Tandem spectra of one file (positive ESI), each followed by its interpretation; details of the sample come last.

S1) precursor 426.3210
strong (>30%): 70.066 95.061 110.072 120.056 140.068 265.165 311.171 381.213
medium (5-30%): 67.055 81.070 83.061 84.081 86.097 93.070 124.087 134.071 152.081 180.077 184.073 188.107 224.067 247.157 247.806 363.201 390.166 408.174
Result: Low-mass fragments fit 95.061 C5H7N2+, 93.070 C7H9+, 86.097 C5H12N+, 84.081 C5H10N+, 83.061 C4H7N2+, 81.070 C6H9+, 70.066 C4H8N+, 67.055 C5H7+. No confident formula. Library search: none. Observed at 181 s.

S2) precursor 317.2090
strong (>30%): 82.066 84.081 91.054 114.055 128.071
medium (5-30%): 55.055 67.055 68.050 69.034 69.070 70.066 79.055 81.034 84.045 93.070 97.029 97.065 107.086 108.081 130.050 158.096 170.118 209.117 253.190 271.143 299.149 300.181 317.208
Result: Best ion formula, uncertain: C15H29N2O5+. Observed at 184 s.
Annotated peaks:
- 55.055: C4H7+
- 67.055: C5H7+
- 68.050: C4H6N+
- 69.034: C4H5O+
- 69.070: C5H9+
- 70.066: C4H8N+
- 79.055: C6H7+
- 81.034: C5H5O+
- 82.066: C5H8N+
- 84.045: C4H6NO+
- 84.081: C5H10N+
- 91.054: C7H7+
- 93.070: C7H9+
- 97.029: C5H5O2+
- 97.065: C6H9O+
- 107.086: C8H11+
- 108.081: C7H10N+
- 114.055: C5H8NO2+
- 128.071: C6H10NO2+
- 130.050: C5H8NO3+
- 158.096: C11H12N+
- 170.118: C9H16NO2+
- 209.117: C12H17O3+
- 253.190: C14H25N2O2+ (CH2O2 + H2O lost)
- 300.181: C15H26NO5+ (NH3 lost)
- 317.208: C15H29N2O5+ (precursor)

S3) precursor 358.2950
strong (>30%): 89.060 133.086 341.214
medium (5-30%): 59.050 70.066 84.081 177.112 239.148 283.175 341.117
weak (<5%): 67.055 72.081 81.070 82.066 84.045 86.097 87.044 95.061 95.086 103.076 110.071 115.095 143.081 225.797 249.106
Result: Best ion formula, uncertain: C20H40NO4+. Observed at 183 s.
Annotated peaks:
- 59.050: C3H7O+
- 70.066: C4H8N+
- 72.081: C4H10N+
- 84.081: C5H10N+
- 86.097: C5H12N+
- 87.044: C4H7O2+

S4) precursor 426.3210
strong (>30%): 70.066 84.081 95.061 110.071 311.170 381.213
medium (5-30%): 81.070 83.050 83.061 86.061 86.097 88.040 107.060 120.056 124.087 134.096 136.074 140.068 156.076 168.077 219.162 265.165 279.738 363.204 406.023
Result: Low-mass fragments fit 95.061 C5H7N2+, 88.040 C3H6NO2+, 86.097 C5H12N+, 86.061 C4H8NO+, 84.081 C5H10N+, 83.061 C4H7N2+, 81.070 C6H9+, 70.066 C4H8N+. No confident formula. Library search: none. Observed at 183 s.

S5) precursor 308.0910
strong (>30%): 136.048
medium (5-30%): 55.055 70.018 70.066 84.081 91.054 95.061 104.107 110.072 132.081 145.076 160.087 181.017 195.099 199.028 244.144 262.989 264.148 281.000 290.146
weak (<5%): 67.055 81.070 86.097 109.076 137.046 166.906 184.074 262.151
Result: Low-mass fragments fit 104.107 C5H14NO+, 95.061 C5H7N2+, 91.054 C7H7+, 84.081 C5H10N+, 70.066 C4H8N+, 55.055 C4H7+. No confident formula. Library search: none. Observed at 180 s.

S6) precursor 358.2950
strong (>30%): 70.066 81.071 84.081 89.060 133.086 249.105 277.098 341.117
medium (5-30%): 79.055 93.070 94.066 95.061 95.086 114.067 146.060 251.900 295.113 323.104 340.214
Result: Best ion formula, uncertain: C20H40NO4+. A better scan would help confirm this. Observed at 182 s.
Annotated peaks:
- 79.055: C6H7+
- 81.071: C6H9+
- 93.070: C7H9+
- 95.086: C7H11+

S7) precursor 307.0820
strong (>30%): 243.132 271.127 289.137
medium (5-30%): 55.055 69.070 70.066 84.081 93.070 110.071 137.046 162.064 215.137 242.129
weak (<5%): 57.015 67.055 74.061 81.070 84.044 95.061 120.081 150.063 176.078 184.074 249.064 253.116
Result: Low-mass fragments fit 93.070 C7H9+, 84.081 C5H10N+, 70.066 C4H8N+, 69.070 C5H9+, 55.055 C4H7+. No confident formula. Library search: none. Observed at 183 s.

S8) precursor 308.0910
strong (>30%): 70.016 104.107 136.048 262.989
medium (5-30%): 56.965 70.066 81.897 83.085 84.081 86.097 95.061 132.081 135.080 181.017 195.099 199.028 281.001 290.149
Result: Low-mass fragments fit 104.107 C5H14NO+, 95.061 C5H7N2+, 86.097 C5H12N+, 84.081 C5H10N+, 83.085 C6H11+, 70.066 C4H8N+. No confident formula. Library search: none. Observed at 179 s.

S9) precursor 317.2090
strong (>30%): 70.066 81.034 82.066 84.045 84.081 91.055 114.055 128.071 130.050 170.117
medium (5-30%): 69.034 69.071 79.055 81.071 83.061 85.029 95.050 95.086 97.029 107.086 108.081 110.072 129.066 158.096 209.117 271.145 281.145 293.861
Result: Low-mass fragments fit 130.050 C5H8NO3+, 114.055 C5H8NO2+, 108.081 C7H10N+, 107.086 C8H11+, 95.086 C7H11+, 91.055 C7H7+, 85.029 C4H5O2+, 84.081 C5H10N+, 84.045 C4H6NO+, 83.061 C4H7N2+, 82.066 C5H8N+, 81.071 C6H9+, 79.055 C6H7+, 70.066 C4H8N+, 69.071 C5H9+. No confident formula. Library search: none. Observed at 181 s.

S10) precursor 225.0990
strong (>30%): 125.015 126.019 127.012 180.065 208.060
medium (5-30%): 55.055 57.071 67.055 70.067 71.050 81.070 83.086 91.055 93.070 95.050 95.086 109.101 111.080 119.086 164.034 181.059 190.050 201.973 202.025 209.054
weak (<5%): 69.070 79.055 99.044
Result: Low-mass fragments fit 126.019 C5H4NO3+, 119.086 C9H11+, 109.101 C8H13+, 95.086 C7H11+, 93.070 C7H9+, 91.055 C7H7+, 83.086 C6H11+, 81.070 C6H9+, 67.055 C5H7+, 57.071 C4H9+, 55.055 C4H7+. No confident formula. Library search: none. Observed at 180 s.

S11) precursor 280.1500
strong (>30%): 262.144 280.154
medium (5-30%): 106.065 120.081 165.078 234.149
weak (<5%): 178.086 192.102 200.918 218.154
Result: Likely inorganic or metal-containing ion. A better scan would help confirm this. Observed at 178 s.

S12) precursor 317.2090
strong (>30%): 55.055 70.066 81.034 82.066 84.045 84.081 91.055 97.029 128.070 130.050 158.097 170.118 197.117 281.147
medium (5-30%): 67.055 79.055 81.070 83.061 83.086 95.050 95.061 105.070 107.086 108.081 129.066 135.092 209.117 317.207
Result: Low-mass fragments fit 130.050 C5H8NO3+, 108.081 C7H10N+, 107.086 C8H11+, 105.070 C8H9+, 95.061 C5H7N2+, 91.055 C7H7+, 84.081 C5H10N+, 84.045 C4H6NO+, 83.086 C6H11+, 83.061 C4H7N2+, 82.066 C5H8N+, 81.070 C6H9+, 79.055 C6H7+, 70.066 C4H8N+, 67.055 C5H7+, 55.055 C4H7+. No confident formula. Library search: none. Observed at 183 s.

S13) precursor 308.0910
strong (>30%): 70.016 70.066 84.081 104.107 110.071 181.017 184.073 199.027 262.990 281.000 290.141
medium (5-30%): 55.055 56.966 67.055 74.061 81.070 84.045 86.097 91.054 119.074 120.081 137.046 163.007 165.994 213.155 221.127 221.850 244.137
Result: Low-mass fragments fit 104.107 C5H14NO+, 91.054 C7H7+, 86.097 C5H12N+, 84.081 C5H10N+, 84.045 C4H6NO+, 81.070 C6H9+, 74.061 C3H8NO+, 70.066 C4H8N+, 67.055 C5H7+, 55.055 C4H7+. Candidate ion formulas, none certain: C10H18N3O6S+ (78% of fragment height). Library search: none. Observed at 184 s.

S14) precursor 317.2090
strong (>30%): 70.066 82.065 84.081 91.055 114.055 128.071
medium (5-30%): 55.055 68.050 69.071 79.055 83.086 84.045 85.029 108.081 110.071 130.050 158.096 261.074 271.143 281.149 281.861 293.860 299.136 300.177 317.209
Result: Best ion formula, uncertain: C15H29N2O5+. Observed at 180 s.
Annotated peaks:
- 55.055: C4H7+
- 68.050: C4H6N+
- 69.071: C5H9+
- 70.066: C4H8N+
- 79.055: C6H7+
- 82.065: C5H8N+
- 83.086: C6H11+
- 84.045: C4H6NO+
- 84.081: C5H10N+
- 85.029: C4H5O2+
- 91.055: C7H7+
- 108.081: C7H10N+
- 114.055: C5H8NO2+
- 128.071: C6H10NO2+
- 130.050: C5H8NO3+
- 158.096: C11H12N+
- 317.209: C15H29N2O5+ (precursor)

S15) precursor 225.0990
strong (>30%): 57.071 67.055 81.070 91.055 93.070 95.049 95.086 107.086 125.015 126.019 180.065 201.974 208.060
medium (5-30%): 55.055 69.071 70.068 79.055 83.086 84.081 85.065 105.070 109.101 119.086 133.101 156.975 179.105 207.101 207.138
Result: Precursor loses C2H8NO4P to 84.081. Low-mass fragments fit 119.086 C9H11+, 109.101 C8H13+, 107.086 C8H11+, 105.070 C8H9+, 95.086 C7H11+, 93.070 C7H9+, 91.055 C7H7+, 84.081 C5H10N+, 83.086 C6H11+, 81.070 C6H9+, 79.055 C6H7+, 69.071 C5H9+, 67.055 C5H7+, 57.071 C4H9+, 55.055 C4H7+. Candidate ion formulas, none certain: C9H13N4O3+ (83% of fragment height). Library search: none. Observed at 181 s.

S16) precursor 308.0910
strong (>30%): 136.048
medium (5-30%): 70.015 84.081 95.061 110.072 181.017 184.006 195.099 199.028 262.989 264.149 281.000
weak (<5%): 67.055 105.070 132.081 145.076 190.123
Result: Low-mass fragments fit 95.061 C5H7N2+, 84.081 C5H10N+. Candidate ion formulas, none certain: C10H18N3O6S+ (81% of fragment height); C12H15N5O3P+ (85% of fragment height). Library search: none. Observed at 181 s.

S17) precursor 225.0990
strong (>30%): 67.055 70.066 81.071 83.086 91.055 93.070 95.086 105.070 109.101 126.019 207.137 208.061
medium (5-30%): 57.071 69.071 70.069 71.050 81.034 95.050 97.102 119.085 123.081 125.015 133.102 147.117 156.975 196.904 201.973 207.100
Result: Low-mass fragments fit 133.102 C10H13+, 105.070 C8H9+, 95.086 C7H11+, 93.070 C7H9+, 91.055 C7H7+, 83.086 C6H11+, 81.071 C6H9+, 70.066 C4H8N+, 69.071 C5H9+, 67.055 C5H7+, 57.071 C4H9+. Candidate ion formulas, none certain: C9H13N4O3+ (84% of fragment height). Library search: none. Observed at 182 s.

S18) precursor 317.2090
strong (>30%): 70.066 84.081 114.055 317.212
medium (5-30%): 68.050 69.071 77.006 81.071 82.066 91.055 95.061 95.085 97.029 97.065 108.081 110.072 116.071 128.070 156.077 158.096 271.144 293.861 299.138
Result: Ion C15H29N2O5+, likely [M+H]+ of C15H28N2O5; structure open. Likely class: Carboxylic acids and derivatives. A better scan would help confirm this. Observed at 179 s.
Possible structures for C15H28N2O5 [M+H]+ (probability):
- 9-[[(5S)-5-amino-5-carboxypentyl]amino]-9-oxononanoic acid, NC(CCCCNC(=O)CCCCCCCC(=O)O)C(=O)O: 28%
- 9-[[(1S)-5-amino-1-carboxypentyl]amino]-9-oxononanoic acid, NCCCCC(NC(=O)CCCCCCCC(=O)O)C(=O)O (in silico): 10%
- none of these: 62%
Annotated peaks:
- 68.050: C4H6N+
- 69.071: C5H9+
- 70.066: C4H8N+
- 81.071: C6H9+
- 82.066: C5H8N+
- 84.081: C5H10N+
- 91.055: C7H7+
- 95.061: C5H7N2+
- 95.085: C7H11+
- 97.029: C5H5O2+
- 97.065: C6H9O+
- 108.081: C7H10N+
- 114.055: C5H8NO2+
- 116.071: C5H10NO2+
- 128.070: C6H10NO2+
- 158.096: C11H12N+
- 317.212: C15H29N2O5+ (precursor)

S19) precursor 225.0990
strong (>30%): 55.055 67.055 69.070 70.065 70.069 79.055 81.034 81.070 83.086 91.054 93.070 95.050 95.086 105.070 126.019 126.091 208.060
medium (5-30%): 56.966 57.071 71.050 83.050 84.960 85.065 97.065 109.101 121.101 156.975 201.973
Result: Low-mass fragments fit 109.101 C8H13+, 105.070 C8H9+, 95.086 C7H11+, 93.070 C7H9+, 91.054 C7H7+, 83.086 C6H11+, 81.070 C6H9+, 79.055 C6H7+, 70.065 C4H8N+, 69.070 C5H9+, 67.055 C5H7+, 57.071 C4H9+, 55.055 C4H7+. Candidate ion formulas, none certain: C9H13N4O3+ (88% of fragment height). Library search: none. Observed at 184 s.

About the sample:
Organism or sample type: Papio
Mass spectrometer: Q Exactive
Preparation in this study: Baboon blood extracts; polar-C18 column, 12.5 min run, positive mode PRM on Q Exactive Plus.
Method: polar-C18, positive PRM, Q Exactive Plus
Material: blood
Title: Massive UTEP BB Pos PRM 04192019
Accession: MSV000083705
